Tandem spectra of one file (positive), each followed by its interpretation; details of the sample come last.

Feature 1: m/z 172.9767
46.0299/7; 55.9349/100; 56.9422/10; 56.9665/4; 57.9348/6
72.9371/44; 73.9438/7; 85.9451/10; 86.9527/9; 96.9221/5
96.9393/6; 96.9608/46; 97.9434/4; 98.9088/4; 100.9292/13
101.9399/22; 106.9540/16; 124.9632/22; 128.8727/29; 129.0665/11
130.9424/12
Reads as inorganic or metal-containing ion. Observed at 1172 s.

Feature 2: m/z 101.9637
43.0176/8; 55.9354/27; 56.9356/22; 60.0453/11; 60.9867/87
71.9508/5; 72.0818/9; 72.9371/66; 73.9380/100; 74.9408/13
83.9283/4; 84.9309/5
Reads as inorganic or metal-containing ion. Observed at 1195 s.

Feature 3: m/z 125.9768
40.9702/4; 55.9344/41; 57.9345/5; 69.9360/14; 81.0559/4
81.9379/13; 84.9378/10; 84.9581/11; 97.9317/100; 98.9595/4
Reads as inorganic or metal-containing ion. Observed at 1169 s.

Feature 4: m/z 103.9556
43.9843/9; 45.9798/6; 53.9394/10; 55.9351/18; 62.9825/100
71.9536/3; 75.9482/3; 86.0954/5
Reads as inorganic or metal-containing ion. Observed at 1164 s.

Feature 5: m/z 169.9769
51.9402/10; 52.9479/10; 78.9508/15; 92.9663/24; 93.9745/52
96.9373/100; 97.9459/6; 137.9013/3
Reads as inorganic or metal-containing ion. Observed at 1171 s.

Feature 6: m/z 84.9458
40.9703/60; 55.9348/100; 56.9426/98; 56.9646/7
Reads as inorganic or metal-containing ion. Observed at 1184 s.

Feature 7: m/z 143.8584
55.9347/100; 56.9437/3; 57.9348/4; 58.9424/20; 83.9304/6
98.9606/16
Reads as inorganic or metal-containing ion. Observed at 1185 s.

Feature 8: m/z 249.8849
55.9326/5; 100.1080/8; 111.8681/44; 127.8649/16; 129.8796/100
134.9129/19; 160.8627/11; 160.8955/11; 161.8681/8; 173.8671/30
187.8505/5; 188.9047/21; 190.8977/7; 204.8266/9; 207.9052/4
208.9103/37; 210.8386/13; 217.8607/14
Reads as inorganic or metal-containing ion. Observed at 1180 s.

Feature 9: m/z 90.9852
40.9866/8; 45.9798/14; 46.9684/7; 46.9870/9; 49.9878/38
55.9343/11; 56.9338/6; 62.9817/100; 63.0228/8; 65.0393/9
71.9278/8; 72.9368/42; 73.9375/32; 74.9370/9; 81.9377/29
Reads as inorganic or metal-containing ion. Observed at 1173 s.

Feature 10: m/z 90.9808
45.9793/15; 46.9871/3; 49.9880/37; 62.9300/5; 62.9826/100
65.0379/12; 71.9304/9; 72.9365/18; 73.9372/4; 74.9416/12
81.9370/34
Reads as inorganic or metal-containing ion. Observed at 1196 s.

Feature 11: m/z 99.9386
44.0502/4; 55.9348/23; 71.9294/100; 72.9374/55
Reads as inorganic or metal-containing ion. Observed at 1192 s.

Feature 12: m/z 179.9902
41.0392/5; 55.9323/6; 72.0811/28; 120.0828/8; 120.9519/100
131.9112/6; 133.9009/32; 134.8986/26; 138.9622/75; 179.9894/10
Reads as inorganic or metal-containing ion. Observed at 1206 s.

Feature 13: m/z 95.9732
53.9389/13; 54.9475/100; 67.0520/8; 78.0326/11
Reads as inorganic or metal-containing ion. Observed at 1193 s.

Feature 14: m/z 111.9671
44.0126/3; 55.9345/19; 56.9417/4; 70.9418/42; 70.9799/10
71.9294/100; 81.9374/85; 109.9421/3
Reads as inorganic or metal-containing ion. Observed at 1202 s.

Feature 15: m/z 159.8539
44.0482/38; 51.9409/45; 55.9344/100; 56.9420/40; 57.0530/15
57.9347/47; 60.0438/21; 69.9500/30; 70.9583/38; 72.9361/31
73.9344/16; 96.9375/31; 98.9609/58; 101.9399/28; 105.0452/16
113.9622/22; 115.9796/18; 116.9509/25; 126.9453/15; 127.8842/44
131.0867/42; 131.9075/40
Unassigned. Observed at 1197 s.

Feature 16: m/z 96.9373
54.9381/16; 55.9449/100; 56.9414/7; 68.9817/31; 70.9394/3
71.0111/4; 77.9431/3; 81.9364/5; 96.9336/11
Reads as inorganic or metal-containing ion. Observed at 1174 s.

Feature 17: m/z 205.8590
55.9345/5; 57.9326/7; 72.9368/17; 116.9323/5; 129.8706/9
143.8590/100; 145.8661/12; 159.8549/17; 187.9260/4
Reads as inorganic or metal-containing ion. Observed at 1168 s.

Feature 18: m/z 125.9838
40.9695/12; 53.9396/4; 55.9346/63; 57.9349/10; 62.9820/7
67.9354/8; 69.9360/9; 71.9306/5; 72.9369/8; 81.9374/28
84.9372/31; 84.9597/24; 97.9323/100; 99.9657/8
Reads as inorganic or metal-containing ion. Observed at 1188 s.

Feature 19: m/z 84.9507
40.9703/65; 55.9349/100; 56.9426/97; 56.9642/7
Reads as inorganic or metal-containing ion. Observed at 1181 s.

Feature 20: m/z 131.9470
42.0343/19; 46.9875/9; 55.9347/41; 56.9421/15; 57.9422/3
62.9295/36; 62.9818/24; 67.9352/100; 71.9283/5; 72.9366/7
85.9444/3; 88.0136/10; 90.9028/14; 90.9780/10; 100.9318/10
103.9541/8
Reads as inorganic or metal-containing ion. Observed at 1187 s.

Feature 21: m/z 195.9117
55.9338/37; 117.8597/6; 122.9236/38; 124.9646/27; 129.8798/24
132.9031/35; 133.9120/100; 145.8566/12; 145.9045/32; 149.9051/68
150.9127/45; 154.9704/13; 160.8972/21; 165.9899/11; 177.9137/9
Reads as inorganic or metal-containing ion. Observed at 1176 s.

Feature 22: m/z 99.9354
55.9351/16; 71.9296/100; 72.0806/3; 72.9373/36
Reads as inorganic or metal-containing ion. Observed at 1207 s.

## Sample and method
Source: Homo sapiens
Mass spectrometer: 6545 Q-TOF LC/MS
This injection: method: reversed-phase LC; dose: 5 uL injection
Study: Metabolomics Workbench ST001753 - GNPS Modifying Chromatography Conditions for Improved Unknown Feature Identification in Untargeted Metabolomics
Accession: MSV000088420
